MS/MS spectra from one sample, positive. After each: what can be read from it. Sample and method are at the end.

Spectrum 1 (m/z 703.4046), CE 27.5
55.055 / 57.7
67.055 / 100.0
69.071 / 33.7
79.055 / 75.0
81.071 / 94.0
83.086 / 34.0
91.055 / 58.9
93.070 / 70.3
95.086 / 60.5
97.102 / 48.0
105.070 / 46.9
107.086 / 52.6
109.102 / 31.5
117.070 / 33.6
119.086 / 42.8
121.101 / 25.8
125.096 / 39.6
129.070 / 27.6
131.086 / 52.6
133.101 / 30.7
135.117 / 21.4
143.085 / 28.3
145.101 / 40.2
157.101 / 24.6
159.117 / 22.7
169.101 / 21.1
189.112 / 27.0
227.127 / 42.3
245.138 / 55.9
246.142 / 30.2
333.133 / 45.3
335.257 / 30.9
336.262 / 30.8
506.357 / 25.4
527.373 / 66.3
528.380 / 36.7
Mass differences fit C6H8O6 to 527.373. Small ions: 169.101 C13H13+, 159.117 C12H15+, 157.101 C12H13+, 145.101 C11H13+, 143.085 C11H11+, 135.117 C10H15+, 133.101 C10H13+, 131.086 C10H11+, 129.070 C10H9+, 125.096 C8H13O+, 121.101 C9H13+, 119.086 C9H11+, 117.070 C9H9+, 109.102 C8H13+, 107.086 C8H11+, 105.070 C8H9+, 97.102 C7H13+, 95.086 C7H11+, 93.070 C7H9+, 91.055 C7H7+, 83.086 C6H11+.

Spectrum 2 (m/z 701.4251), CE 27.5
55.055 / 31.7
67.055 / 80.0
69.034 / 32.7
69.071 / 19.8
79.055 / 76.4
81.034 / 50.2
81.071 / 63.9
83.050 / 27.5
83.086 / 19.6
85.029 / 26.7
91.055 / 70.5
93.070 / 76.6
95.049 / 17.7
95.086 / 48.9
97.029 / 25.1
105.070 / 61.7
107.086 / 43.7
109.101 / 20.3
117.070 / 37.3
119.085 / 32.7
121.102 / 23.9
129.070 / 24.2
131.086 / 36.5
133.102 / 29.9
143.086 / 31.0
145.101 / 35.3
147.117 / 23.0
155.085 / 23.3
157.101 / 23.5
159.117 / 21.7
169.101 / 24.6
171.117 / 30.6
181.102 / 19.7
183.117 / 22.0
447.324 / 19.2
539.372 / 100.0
Ion formula probably C40H61O10+. Estimated probability 0.80.
Annotated peaks: m/z 55.055 C4H7+ | m/z 67.055 C5H7+ | m/z 69.034 C4H5O+ | m/z 69.071 C5H9+ | m/z 79.055 C6H7+ | m/z 81.034 C5H5O+ | m/z 81.071 C6H9+ | m/z 83.050 C5H7O+ | m/z 83.086 C6H11+ | m/z 85.029 C4H5O2+ | m/z 91.055 C7H7+ | m/z 93.070 C7H9+ | m/z 95.049 C6H7O+ | m/z 95.086 C7H11+ | m/z 97.029 C5H5O2+ | m/z 105.070 C8H9+ | m/z 107.086 C8H11+ | m/z 109.101 C8H13+ | m/z 117.070 C9H9+ | m/z 119.085 C9H11+ | m/z 121.102 C9H13+ | m/z 129.070 C10H9+ | m/z 131.086 C10H11+ | m/z 133.102 C10H13+ | m/z 143.086 C11H11+ | m/z 145.101 C11H13+ | m/z 147.117 C11H15+ | m/z 155.085 C12H11+ | m/z 157.101 C12H13+ | m/z 159.117 C12H15+ | m/z 169.101 C13H13+ | m/z 171.117 C13H15+ | m/z 181.102 C14H13+ | m/z 183.117 C14H15+ | m/z 539.372 C34H51O5+

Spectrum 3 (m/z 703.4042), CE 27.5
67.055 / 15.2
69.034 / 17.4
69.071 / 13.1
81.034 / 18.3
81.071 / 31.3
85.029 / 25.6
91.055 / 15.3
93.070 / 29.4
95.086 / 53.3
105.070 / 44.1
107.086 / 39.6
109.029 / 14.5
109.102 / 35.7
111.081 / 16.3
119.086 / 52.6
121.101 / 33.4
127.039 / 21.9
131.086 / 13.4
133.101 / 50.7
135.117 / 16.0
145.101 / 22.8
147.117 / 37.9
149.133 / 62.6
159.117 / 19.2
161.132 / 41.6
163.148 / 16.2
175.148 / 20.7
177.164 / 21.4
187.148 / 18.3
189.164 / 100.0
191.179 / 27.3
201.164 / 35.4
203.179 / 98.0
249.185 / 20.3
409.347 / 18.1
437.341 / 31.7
Ion formula probably C39H59O11+. Class: Prenol lipids. Estimated probability 0.70.
Annotated peaks: m/z 67.055 C5H7+ | m/z 69.034 C4H5O+ | m/z 69.071 C5H9+ | m/z 81.034 C5H5O+ | m/z 81.071 C6H9+ | m/z 85.029 C4H5O2+ | m/z 91.055 C7H7+ | m/z 93.070 C7H9+ | m/z 95.086 C7H11+ | m/z 105.070 C8H9+ | m/z 107.086 C8H11+ | m/z 109.029 C6H5O2+ | m/z 109.102 C8H13+ | m/z 111.081 C7H11O+ | m/z 119.086 C9H11+ | m/z 121.101 C9H13+ | m/z 127.039 C6H7O3+ | m/z 131.086 C10H11+ | m/z 133.101 C10H13+ | m/z 135.117 C10H15+ | m/z 145.101 C11H13+ | m/z 147.117 C11H15+ | m/z 149.133 C11H17+ | m/z 159.117 C12H15+ | m/z 161.132 C12H17+ | m/z 163.148 C12H19+ | m/z 175.148 C13H19+ | m/z 177.164 C13H21+ | m/z 187.148 C14H19+ | m/z 189.164 C14H21+ | m/z 191.179 C14H23+ | m/z 201.164 C15H21+ | m/z 203.179 C15H23+ | m/z 249.185 C16H25O2+ | m/z 409.347 C29H45O+ | m/z 437.341 C30H45O2+

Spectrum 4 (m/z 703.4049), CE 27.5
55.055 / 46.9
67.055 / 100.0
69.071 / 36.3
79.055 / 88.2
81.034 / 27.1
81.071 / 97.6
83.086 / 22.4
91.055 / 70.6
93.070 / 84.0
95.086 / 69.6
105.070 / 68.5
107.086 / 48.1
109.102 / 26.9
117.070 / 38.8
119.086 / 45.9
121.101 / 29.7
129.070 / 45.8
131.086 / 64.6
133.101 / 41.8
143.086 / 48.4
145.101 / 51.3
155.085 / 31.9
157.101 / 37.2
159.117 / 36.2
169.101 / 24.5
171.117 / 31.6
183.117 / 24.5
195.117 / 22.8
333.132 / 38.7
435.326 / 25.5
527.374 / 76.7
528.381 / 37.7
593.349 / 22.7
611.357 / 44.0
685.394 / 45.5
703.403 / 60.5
Mass differences fit H2O to 685.394, C6H8O6 to 527.374. Small ions: 171.117 C13H15+, 169.101 C13H13+, 159.117 C12H15+, 157.101 C12H13+, 155.085 C12H11+, 145.101 C11H13+, 143.086 C11H11+, 133.101 C10H13+, 131.086 C10H11+, 129.070 C10H9+, 121.101 C9H13+, 119.086 C9H11+, 117.070 C9H9+, 109.102 C8H13+, 107.086 C8H11+, 105.070 C8H9+, 95.086 C7H11+, 93.070 C7H9+, 91.055 C7H7+.

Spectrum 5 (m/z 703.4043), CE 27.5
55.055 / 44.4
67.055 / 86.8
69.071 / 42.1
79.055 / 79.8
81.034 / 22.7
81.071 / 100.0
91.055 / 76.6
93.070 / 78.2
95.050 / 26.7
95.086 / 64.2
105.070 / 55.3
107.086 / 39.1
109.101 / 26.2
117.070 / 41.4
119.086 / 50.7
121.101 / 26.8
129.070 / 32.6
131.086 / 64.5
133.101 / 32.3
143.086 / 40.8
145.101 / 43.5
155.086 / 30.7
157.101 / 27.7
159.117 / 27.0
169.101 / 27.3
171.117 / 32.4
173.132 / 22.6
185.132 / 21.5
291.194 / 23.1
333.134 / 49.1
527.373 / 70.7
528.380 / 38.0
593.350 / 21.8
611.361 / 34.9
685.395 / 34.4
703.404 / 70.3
Mass differences fit H2O to 685.395, C6H8O6 to 527.373. Small ions: 171.117 C13H15+, 169.101 C13H13+, 159.117 C12H15+, 157.101 C12H13+, 155.086 C12H11+, 145.101 C11H13+, 143.086 C11H11+, 133.101 C10H13+, 131.086 C10H11+, 129.070 C10H9+, 121.101 C9H13+, 119.086 C9H11+, 117.070 C9H9+, 109.101 C8H13+, 107.086 C8H11+, 105.070 C8H9+, 95.086 C7H11+, 95.050 C6H7O+, 93.070 C7H9+, 91.055 C7H7+.

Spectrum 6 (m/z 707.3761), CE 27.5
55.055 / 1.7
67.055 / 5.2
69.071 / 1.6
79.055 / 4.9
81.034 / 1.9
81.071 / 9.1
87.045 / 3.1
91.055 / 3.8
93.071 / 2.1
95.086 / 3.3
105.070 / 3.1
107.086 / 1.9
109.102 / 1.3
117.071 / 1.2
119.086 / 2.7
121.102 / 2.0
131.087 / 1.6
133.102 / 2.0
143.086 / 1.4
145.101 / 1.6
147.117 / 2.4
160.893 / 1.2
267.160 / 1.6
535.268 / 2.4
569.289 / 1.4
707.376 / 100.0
Small ions: 147.117 C11H15+, 145.101 C11H13+, 133.102 C10H13+, 121.102 C9H13+, 119.086 C9H11+, 107.086 C8H11+, 105.070 C8H9+, 95.086 C7H11+.

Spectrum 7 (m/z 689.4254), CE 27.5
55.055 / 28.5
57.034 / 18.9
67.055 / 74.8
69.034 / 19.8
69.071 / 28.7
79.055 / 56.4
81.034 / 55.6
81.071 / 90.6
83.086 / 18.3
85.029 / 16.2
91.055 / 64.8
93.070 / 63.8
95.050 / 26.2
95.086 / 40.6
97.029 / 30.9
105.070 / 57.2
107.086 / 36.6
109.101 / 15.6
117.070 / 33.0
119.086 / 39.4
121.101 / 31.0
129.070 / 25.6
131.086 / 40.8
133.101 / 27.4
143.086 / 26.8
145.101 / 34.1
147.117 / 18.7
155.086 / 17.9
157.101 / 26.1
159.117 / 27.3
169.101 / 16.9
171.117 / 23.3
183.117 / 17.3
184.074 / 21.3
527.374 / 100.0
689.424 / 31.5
Mass differences fit C6H10O5 to 527.374. Small ions: 171.117 C13H15+, 169.101 C13H13+, 159.117 C12H15+, 157.101 C12H13+, 155.086 C12H11+, 147.117 C11H15+, 145.101 C11H13+, 143.086 C11H11+, 133.101 C10H13+, 131.086 C10H11+, 129.070 C10H9+, 121.101 C9H13+, 119.086 C9H11+, 117.070 C9H9+, 109.101 C8H13+, 107.086 C8H11+, 105.070 C8H9+, 97.029 C5H5O2+, 95.086 C7H11+, 95.050 C6H7O+, 93.070 C7H9+, 91.055 C7H7+, 83.086 C6H11+.

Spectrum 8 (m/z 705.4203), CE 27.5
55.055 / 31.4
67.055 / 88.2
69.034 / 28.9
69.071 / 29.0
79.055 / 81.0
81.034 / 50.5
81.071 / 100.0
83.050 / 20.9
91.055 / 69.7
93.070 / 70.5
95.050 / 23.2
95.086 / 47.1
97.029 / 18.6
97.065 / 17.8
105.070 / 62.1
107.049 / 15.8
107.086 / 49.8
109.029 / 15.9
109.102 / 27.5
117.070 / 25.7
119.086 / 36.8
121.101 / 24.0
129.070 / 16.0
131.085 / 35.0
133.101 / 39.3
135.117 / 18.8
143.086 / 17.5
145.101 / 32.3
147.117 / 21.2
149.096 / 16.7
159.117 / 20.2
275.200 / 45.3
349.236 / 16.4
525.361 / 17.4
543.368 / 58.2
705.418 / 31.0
Mass differences fit C6H10O5 to 543.368. Small ions: 159.117 C12H15+, 149.096 C10H13O+, 147.117 C11H15+, 145.101 C11H13+, 143.086 C11H11+, 135.117 C10H15+, 133.101 C10H13+, 131.085 C10H11+, 129.070 C10H9+, 121.101 C9H13+, 119.086 C9H11+, 117.070 C9H9+, 109.102 C8H13+, 109.029 C6H5O2+, 107.086 C8H11+, 107.049 C7H7O+, 105.070 C8H9+, 97.065 C6H9O+, 97.029 C5H5O2+, 95.086 C7H11+, 95.050 C6H7O+, 93.070 C7H9+, 91.055 C7H7+, 83.050 C5H7O+.

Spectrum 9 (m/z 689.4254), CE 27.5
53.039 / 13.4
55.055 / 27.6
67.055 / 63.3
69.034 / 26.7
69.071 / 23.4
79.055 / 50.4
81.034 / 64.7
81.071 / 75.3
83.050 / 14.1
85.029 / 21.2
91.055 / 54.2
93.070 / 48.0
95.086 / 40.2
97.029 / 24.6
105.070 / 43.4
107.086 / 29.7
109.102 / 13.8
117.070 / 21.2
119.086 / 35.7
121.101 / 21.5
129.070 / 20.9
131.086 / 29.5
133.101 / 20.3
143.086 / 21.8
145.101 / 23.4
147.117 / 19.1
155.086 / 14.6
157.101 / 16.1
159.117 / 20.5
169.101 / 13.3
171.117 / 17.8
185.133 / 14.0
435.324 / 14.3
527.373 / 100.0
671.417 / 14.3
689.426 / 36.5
Mass differences fit H2O to 671.417, C6H10O5 to 527.373. Small ions: 171.117 C13H15+, 169.101 C13H13+, 159.117 C12H15+, 157.101 C12H13+, 155.086 C12H11+, 147.117 C11H15+, 145.101 C11H13+, 143.086 C11H11+, 133.101 C10H13+, 131.086 C10H11+, 129.070 C10H9+, 121.101 C9H13+, 119.086 C9H11+, 117.070 C9H9+, 109.102 C8H13+, 107.086 C8H11+, 105.070 C8H9+, 97.029 C5H5O2+, 95.086 C7H11+, 93.070 C7H9+, 91.055 C7H7+, 83.050 C5H7O+.

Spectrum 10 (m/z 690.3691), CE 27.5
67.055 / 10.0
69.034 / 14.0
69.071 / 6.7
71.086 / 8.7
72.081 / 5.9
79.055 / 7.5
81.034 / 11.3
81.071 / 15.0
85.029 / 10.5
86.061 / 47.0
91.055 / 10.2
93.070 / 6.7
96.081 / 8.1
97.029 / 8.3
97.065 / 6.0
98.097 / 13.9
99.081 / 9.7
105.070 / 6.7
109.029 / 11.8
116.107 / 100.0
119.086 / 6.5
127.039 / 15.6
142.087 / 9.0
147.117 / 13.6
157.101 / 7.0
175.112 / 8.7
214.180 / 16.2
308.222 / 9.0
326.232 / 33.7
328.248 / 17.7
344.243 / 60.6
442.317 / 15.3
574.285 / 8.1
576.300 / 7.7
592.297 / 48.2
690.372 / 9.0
Ion formula probably C33H56NO14+. Estimated probability 0.63.
Annotated peaks: m/z 67.055 C5H7+ | m/z 69.034 C4H5O+ | m/z 69.071 C5H9+ | m/z 71.086 C5H11+ | m/z 72.081 C4H10N+ | m/z 79.055 C6H7+ | m/z 81.034 C5H5O+ | m/z 81.071 C6H9+ | m/z 85.029 C4H5O2+ | m/z 86.061 C4H8NO+ | m/z 91.055 C7H7+ | m/z 93.070 C7H9+ | m/z 96.081 C6H10N+ | m/z 97.029 C5H5O2+ | m/z 97.065 C6H9O+ | m/z 98.097 C6H12N+ | m/z 99.081 C6H11O+ | m/z 105.070 C8H9+ | m/z 109.029 C6H5O2+ | m/z 116.107 C6H14NO+ | m/z 119.086 C9H11+ | m/z 127.039 C6H7O3+ | m/z 142.087 C7H12NO2+ | m/z 147.117 C11H15+ | m/z 157.101 C12H13+ | m/z 175.112 C12H15O+ | m/z 214.180 C12H24NO2+ | m/z 308.222 C18H30NO3+ | m/z 326.232 C18H32NO4+ | m/z 328.248 C18H34NO4+ | m/z 344.243 C18H34NO5+ | m/z 442.317 C24H44NO6+ | m/z 574.285 C27H44NO12+ | m/z 576.300 C27H46NO12+ | m/z 592.297 C27H46NO13+ loss of C6H10O | m/z 690.372 precursor

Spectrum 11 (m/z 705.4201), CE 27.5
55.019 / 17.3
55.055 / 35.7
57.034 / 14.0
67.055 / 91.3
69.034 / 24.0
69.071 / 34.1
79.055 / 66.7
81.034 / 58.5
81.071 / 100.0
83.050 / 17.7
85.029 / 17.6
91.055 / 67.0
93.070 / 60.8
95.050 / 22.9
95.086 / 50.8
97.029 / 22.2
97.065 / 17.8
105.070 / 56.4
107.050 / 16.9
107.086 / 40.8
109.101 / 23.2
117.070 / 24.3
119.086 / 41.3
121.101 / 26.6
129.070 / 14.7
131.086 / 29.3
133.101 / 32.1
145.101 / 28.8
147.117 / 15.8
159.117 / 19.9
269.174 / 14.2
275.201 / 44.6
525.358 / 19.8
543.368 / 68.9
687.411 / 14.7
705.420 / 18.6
Mass differences fit H2O to 687.411, C6H10O5 to 543.368, C6H12O6 to 525.358. Small ions: 159.117 C12H15+, 147.117 C11H15+, 145.101 C11H13+, 133.101 C10H13+, 131.086 C10H11+, 129.070 C10H9+, 121.101 C9H13+, 119.086 C9H11+, 117.070 C9H9+, 109.101 C8H13+, 107.086 C8H11+, 107.050 C7H7O+, 105.070 C8H9+, 97.065 C6H9O+, 97.029 C5H5O2+, 95.086 C7H11+, 95.050 C6H7O+, 93.070 C7H9+, 91.055 C7H7+, 85.029 C4H5O2+, 83.050 C5H7O+.

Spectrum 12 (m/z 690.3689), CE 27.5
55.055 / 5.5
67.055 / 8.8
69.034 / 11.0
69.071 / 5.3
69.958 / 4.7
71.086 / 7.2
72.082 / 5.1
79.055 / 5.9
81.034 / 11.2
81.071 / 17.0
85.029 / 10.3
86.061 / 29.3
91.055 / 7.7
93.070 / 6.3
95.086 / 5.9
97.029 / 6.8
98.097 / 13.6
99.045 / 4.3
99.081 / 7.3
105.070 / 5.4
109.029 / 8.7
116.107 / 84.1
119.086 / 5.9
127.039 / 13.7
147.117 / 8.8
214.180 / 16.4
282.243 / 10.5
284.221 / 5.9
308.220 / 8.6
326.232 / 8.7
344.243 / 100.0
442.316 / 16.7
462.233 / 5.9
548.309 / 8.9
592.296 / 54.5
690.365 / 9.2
Ion formula probably C33H56NO14+. Estimated probability 0.63.
Annotated peaks: m/z 55.055 C4H7+ | m/z 67.055 C5H7+ | m/z 69.034 C4H5O+ | m/z 69.071 C5H9+ | m/z 71.086 C5H11+ | m/z 72.082 C4H10N+ | m/z 79.055 C6H7+ | m/z 81.034 C5H5O+ | m/z 81.071 C6H9+ | m/z 85.029 C4H5O2+ | m/z 86.061 C4H8NO+ | m/z 91.055 C7H7+ | m/z 93.070 C7H9+ | m/z 95.086 C7H11+ | m/z 97.029 C5H5O2+ | m/z 98.097 C6H12N+ | m/z 99.045 C5H7O2+ | m/z 99.081 C6H11O+ | m/z 105.070 C8H9+ | m/z 109.029 C6H5O2+ | m/z 116.107 C6H14NO+ | m/z 119.086 C9H11+ | m/z 127.039 C6H7O3+ | m/z 147.117 C11H15+ | m/z 214.180 C12H24NO2+ | m/z 282.243 C17H32NO2+ | m/z 284.221 C16H30NO3+ | m/z 326.232 C18H32NO4+ | m/z 344.243 C18H34NO5+ | m/z 442.316 C24H44NO6+ | m/z 462.233 C21H36NO10+ | m/z 592.296 C27H46NO13+ loss of C6H10O | m/z 690.365 precursor

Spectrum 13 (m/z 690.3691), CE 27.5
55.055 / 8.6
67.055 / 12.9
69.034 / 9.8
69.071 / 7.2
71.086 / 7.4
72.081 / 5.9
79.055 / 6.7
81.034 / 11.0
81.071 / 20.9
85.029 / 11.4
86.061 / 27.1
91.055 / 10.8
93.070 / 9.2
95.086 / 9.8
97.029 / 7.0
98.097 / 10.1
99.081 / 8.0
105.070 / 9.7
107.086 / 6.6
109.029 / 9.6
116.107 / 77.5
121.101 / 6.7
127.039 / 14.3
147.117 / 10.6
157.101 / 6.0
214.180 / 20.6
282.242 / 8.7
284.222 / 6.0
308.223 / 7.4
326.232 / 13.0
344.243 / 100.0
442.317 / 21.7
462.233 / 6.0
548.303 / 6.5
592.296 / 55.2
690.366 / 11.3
Ion formula probably C33H56NO14+. Estimated probability 0.63.
Annotated peaks: m/z 55.055 C4H7+ | m/z 67.055 C5H7+ | m/z 69.034 C4H5O+ | m/z 69.071 C5H9+ | m/z 71.086 C5H11+ | m/z 72.081 C4H10N+ | m/z 79.055 C6H7+ | m/z 81.034 C5H5O+ | m/z 81.071 C6H9+ | m/z 85.029 C4H5O2+ | m/z 86.061 C4H8NO+ | m/z 91.055 C7H7+ | m/z 93.070 C7H9+ | m/z 95.086 C7H11+ | m/z 97.029 C5H5O2+ | m/z 98.097 C6H12N+ | m/z 99.081 C6H11O+ | m/z 105.070 C8H9+ | m/z 107.086 C8H11+ | m/z 109.029 C6H5O2+ | m/z 116.107 C6H14NO+ | m/z 121.101 C9H13+ | m/z 127.039 C6H7O3+ | m/z 147.117 C11H15+ | m/z 157.101 C12H13+ | m/z 214.180 C12H24NO2+ | m/z 282.242 C17H32NO2+ | m/z 284.222 C16H30NO3+ | m/z 308.223 C18H30NO3+ | m/z 326.232 C18H32NO4+ | m/z 344.243 C18H34NO5+ | m/z 442.317 C24H44NO6+ | m/z 462.233 C21H36NO10+ | m/z 592.296 C27H46NO13+ loss of C6H10O | m/z 690.366 precursor

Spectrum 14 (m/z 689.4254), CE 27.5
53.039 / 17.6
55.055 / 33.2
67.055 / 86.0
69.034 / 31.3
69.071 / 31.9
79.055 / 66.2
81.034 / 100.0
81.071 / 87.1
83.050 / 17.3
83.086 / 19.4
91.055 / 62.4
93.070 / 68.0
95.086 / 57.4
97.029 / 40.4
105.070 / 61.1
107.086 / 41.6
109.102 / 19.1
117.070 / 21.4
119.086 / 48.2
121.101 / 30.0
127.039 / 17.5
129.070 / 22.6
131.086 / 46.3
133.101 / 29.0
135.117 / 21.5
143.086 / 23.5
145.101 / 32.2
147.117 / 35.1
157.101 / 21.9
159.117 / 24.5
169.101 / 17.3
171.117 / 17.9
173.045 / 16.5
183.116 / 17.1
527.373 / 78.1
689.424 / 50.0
Mass differences fit C6H10O5 to 527.373. Small ions: 173.045 C7H9O5+, 171.117 C13H15+, 169.101 C13H13+, 159.117 C12H15+, 157.101 C12H13+, 147.117 C11H15+, 145.101 C11H13+, 143.086 C11H11+, 135.117 C10H15+, 133.101 C10H13+, 131.086 C10H11+, 129.070 C10H9+, 127.039 C6H7O3+, 121.101 C9H13+, 119.086 C9H11+, 117.070 C9H9+, 109.102 C8H13+, 107.086 C8H11+, 105.070 C8H9+, 97.029 C5H5O2+, 95.086 C7H11+, 93.070 C7H9+, 91.055 C7H7+, 83.050 C5H7O+.

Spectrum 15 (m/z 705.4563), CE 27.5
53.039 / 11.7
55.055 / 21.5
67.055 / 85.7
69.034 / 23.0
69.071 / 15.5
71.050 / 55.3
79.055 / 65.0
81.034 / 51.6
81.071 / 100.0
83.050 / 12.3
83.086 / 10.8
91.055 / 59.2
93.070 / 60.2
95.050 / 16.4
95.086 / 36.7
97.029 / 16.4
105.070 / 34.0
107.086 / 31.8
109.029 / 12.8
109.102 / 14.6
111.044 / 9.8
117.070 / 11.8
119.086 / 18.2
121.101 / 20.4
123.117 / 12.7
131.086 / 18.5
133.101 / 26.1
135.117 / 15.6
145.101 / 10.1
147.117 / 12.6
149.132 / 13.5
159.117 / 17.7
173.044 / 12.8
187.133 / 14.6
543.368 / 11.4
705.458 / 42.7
Small ions: 173.044 C7H9O5+, 159.117 C12H15+, 149.132 C11H17+, 147.117 C11H15+, 145.101 C11H13+, 135.117 C10H15+, 133.101 C10H13+, 131.086 C10H11+, 123.117 C9H15+, 121.101 C9H13+, 119.086 C9H11+, 117.070 C9H9+, 111.044 C6H7O2+, 109.102 C8H13+, 109.029 C6H5O2+, 107.086 C8H11+, 105.070 C8H9+, 97.029 C5H5O2+, 95.086 C7H11+, 95.050 C6H7O+, 93.070 C7H9+, 91.055 C7H7+.

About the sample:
Species named by the depositors: Sesbania cannabina
MS platform: Q Exactive
Project: Reference metabolome of Sesbania cannabina, several tissues, redundant spectra removed
